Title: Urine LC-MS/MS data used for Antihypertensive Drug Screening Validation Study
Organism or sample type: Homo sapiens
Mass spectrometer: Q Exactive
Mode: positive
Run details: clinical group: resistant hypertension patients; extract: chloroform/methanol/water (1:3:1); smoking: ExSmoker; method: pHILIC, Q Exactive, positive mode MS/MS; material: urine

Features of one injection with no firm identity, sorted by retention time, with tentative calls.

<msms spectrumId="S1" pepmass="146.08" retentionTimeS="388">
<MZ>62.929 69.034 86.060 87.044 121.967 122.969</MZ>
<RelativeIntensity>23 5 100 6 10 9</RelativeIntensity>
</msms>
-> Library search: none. No confident formula. Small ions: 87.044 C4H7O2+, 86.060 C4H8NO+.

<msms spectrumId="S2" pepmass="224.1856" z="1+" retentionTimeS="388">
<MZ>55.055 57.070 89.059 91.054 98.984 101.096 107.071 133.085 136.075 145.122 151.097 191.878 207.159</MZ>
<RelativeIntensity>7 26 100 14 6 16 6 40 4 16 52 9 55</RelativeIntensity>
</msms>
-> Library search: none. No confident formula. Small ions: 151.097 C7H11N4+.

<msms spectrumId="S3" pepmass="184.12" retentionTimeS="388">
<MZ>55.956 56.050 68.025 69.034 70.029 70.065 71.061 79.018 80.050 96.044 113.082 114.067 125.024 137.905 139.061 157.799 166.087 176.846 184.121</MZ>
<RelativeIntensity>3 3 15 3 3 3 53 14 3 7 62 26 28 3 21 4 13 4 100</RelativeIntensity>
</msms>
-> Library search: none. No confident formula. Small ions: 71.061 C3H7N2+, 68.025 C2H2N3+.

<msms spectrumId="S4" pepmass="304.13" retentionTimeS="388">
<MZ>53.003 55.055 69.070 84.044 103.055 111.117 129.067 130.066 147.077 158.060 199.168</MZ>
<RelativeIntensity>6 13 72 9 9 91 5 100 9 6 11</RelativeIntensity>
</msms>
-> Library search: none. No confident formula. Small ions: 103.055 C8H7+, 84.044 C4H6NO+, 69.070 C5H9+, 55.055 C4H7+.

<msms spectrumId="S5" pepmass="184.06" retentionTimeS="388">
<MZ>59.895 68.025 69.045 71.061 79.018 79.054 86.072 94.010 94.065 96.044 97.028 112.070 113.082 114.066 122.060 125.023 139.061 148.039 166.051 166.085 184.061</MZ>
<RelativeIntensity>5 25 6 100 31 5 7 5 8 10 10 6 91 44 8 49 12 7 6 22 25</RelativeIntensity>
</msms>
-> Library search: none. No confident formula. Small ions: 125.023 C6H5O3+, 122.060 C7H8NO+, 114.066 C4H8N3O+, 97.028 C5H5O2+, 96.044 C5H6NO+, 94.065 C6H8N+, 79.018 C5H3O+, 68.025 C2H2N3+.

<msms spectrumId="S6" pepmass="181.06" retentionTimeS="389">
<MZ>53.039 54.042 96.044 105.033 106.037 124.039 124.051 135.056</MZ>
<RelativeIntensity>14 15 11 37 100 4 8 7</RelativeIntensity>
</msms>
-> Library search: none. No confident formula. Small ions: 96.044 C5H6NO+, 53.039 C4H5+.

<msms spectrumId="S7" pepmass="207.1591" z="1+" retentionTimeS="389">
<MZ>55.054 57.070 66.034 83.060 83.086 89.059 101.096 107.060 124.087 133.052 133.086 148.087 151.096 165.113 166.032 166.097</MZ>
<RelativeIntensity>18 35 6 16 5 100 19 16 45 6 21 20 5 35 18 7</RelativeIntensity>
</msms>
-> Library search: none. No confident formula. Small ions: 165.113 C8H13N4+, 148.087 C8H10N3+, 133.086 C6H13O3+, 124.087 C6H10N3+, 107.060 C6H7N2+, 101.096 C6H13O+, 89.059 C4H9O2+, 57.070 C4H9+.

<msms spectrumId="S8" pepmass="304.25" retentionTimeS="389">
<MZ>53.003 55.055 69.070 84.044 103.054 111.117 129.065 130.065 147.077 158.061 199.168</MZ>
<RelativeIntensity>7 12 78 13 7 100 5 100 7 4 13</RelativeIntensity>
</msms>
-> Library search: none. No confident formula. Small ions: 103.054 C8H7+, 84.044 C4H6NO+, 69.070 C5H9+, 55.055 C4H7+.
